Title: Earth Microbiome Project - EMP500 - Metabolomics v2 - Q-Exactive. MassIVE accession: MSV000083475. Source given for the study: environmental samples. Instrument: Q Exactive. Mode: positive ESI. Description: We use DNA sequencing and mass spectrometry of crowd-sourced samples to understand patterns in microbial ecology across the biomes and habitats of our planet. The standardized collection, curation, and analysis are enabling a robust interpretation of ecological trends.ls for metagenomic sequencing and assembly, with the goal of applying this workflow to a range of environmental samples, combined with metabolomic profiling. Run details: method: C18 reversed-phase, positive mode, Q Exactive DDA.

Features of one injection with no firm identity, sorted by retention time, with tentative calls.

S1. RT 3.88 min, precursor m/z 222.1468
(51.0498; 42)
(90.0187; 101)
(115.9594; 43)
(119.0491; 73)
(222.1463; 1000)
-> Composition C11H21NNaO2+; not identified further. Another ion of the same compound would help confirm this.

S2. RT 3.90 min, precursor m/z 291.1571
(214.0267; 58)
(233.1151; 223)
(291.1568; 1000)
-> Ion formula probably C15H24NaO4+. Another ion of the same compound would help confirm this. Confidence 0.72.
Peak assignments: 233.1151: C12H18NaO3+ (loss of C3H6O); 291.1568: C15H24NaO4+ (precursor)

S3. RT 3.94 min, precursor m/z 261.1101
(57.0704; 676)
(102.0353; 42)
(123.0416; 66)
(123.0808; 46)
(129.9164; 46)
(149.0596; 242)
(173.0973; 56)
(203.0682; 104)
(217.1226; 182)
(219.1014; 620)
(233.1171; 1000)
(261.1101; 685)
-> Ion formula probably C13H18NaO4+. Another ion of the same compound would help confirm this. Confidence 0.66.
Peak assignments: 57.0704: C4H9+; 123.0416: C5H8NaO2+; 123.0808: C8H11O+; 149.0596: C9H9O2+; 203.0682: C10H12NaO3+ (loss of C3H6O); 219.1014: C13H15O3+ (loss of H3NaO); 261.1101: C13H18NaO4+ (precursor)

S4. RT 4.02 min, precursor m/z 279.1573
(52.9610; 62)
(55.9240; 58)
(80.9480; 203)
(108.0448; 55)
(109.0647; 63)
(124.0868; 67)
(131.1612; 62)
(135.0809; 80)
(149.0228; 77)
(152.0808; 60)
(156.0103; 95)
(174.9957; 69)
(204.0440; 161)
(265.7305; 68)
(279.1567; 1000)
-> Composition C14H24NaO4+; not identified further. A better scan would help confirm this.

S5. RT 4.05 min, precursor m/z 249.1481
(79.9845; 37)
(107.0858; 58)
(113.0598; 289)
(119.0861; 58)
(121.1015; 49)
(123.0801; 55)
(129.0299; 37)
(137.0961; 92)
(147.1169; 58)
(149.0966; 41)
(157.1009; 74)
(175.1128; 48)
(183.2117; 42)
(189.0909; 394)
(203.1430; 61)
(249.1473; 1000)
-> C15H21O3+; most likely C15H20O3 as [M+H]+. No structure assigned. Confidence 0.70.
Possible structures for C15H20O3 [M+H]+ (probability): CC1CC2OC(=O)C(C)C2CC2(C)CC(=O)C=C12 (8%); Heydenoic acid A, CC(=CCCC1(C)C2CC1C(C)=CC2=O)C(=O)O (3%); something else (89%)
Peak assignments: 107.0858: C8H11+; 113.0598: C6H9O2+; 119.0861: C9H11+; 121.1015: C9H13+; 123.0801: C8H11O+; 137.0961: C9H13O+; 147.1169: C11H15+; 149.0966: C10H13O+; 157.1009: C12H13+ (loss of C3H8O3); 189.0909: C12H13O2+ (loss of C3H8O); 203.1430: C14H19O+ (loss of CH2O2); 249.1473: C15H21O3+ (precursor)

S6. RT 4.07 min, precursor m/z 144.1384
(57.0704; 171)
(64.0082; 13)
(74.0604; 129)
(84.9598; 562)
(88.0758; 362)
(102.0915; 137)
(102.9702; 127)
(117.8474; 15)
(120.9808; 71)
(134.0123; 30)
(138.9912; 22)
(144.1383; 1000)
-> C8H18NO+; most likely C8H17NO as [M+H]+. No structure assigned. Class: Fatty Acyls. Confidence 0.94.
Possible structures for C8H17NO [M+H]+ (probability): Octanamide, CCCCCCCC(N)=O (50%); 4-ethylhexanamide, CCC(CC)CCC(N)=O (3%); something else (47%)
Peak assignments: 57.0704: C4H9+ (loss of C4H9NO); 74.0604: C3H8NO+ (loss of C5H10); 88.0758: C4H10NO+ (loss of C4H8); 102.0915: C5H12NO+ (loss of C3H6); 144.1383: C8H18NO+ (precursor)

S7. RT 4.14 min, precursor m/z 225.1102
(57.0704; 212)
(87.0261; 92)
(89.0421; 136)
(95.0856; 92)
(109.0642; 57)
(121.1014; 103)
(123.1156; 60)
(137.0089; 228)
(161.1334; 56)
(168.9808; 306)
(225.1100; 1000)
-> Composition C10H18NaO4+; not identified further. Another ion of the same compound would help confirm this.

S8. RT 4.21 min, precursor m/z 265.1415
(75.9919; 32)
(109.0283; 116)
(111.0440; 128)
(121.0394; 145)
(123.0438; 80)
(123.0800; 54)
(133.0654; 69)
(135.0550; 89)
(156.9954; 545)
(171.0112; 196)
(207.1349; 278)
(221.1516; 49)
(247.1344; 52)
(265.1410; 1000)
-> Low-mass fragments fit 123.0438 C7H7O2+, 111.0440 C6H7O2+, 109.0283 C6H5O2+. No formula scored well. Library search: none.

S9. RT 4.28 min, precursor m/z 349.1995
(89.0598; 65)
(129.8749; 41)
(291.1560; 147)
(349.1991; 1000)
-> C18H30NaO5+; most likely C18H30O5 as [M+Na]+. No structure assigned. A better scan would help confirm this. Confidence 0.74.
Peak assignments: 291.1560: C15H24NaO4+ (loss of C3H6O); 349.1991: C18H30NaO5+ (precursor)

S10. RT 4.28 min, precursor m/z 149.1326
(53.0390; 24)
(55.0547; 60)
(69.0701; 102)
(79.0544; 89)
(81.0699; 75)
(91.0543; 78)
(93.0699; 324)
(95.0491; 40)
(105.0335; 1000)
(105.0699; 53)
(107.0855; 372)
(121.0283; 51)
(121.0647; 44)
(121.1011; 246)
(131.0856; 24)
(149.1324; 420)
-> Composition C11H17+; not identified further. Confidence 1.00.
Peak assignments: 55.0547: C4H7+ (loss of C7H10); 69.0701: C5H9+ (loss of C6H8); 79.0544: C6H7+ (loss of C5H10); 81.0699: C6H9+ (loss of C5H8); 91.0543: C7H7+ (loss of C4H10); 93.0699: C7H9+ (loss of C4H8); 105.0699: C8H9+ (loss of C3H8); 107.0855: C8H11+ (loss of C3H6); 121.1011: C9H13+ (loss of C2H4); 149.1324: C11H17+ (precursor)

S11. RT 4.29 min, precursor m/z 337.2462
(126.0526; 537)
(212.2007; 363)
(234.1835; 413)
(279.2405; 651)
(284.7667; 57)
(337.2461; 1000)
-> [M+Na]+ of C17H34N2O3, probably 2-[3-(decanoylamino)propyl-dimethylazaniumyl]acetate, CCCCCCCCCC(=O)NCCC[N+](C)(C)CC(=O)[O-]. Confidence 0.72.
Possible structures for C17H34N2O3 [M+Na]+ (probability): 2-[3-(decanoylamino)propyl-dimethylazaniumyl]acetate, CCCCCCCCCC(=O)NCCC[N+](C)(C)CC(=O)[O-] (72%); something else (28%)
Peak assignments: 126.0526: C4H9NNaO2+; 212.2007: C13H26NO+; 234.1835: C13H25NNaO+; 279.2405: C15H32N2NaO+ (loss of C2H2O2); 337.2461: C17H34N2NaO3+ (precursor)

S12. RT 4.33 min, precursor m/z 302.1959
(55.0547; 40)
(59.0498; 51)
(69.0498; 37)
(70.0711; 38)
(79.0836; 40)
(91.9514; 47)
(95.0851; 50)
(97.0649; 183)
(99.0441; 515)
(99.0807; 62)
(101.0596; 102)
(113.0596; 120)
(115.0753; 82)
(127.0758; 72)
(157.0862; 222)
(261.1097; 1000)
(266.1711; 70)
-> Ion formula probably C15H28NO5+. Confidence 0.61.
Peak assignments: 59.0498: C3H7O+; 95.0851: C7H11+; 97.0649: C6H9O+; 99.0441: C5H7O2+; 99.0807: C6H11O+; 101.0596: C5H9O2+; 113.0596: C6H9O2+; 115.0753: C6H11O2+; 127.0758: C7H11O2+; 157.0862: C8H13O3+

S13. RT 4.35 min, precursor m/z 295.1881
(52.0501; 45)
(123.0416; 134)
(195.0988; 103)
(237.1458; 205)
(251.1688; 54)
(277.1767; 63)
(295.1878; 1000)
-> Ion formula probably C15H28NaO4+. Confidence 0.88.
Peak assignments: 123.0416: C5H8NaO2+; 195.0988: C9H16NaO3+; 237.1458: C12H22NaO3+ (loss of C3H6O); 277.1767: C15H26NaO3+ (loss of H2O); 295.1878: C15H28NaO4+ (precursor)

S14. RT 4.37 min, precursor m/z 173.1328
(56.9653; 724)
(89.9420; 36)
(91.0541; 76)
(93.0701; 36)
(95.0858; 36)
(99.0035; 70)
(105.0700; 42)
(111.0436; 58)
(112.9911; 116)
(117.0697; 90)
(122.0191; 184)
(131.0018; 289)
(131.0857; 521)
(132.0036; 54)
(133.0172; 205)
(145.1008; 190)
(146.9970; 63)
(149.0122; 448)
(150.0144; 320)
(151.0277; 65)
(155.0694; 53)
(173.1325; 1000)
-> Composition C13H17+; not identified further. A better scan would help confirm this. Some main peaks are unassigned, so the spectrum may be mixed.

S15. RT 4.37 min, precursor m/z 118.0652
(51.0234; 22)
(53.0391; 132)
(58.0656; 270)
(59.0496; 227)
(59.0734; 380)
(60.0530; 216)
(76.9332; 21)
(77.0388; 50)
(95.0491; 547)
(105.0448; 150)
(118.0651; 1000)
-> Composition C8H8N+; not identified further. A better scan would help confirm this.
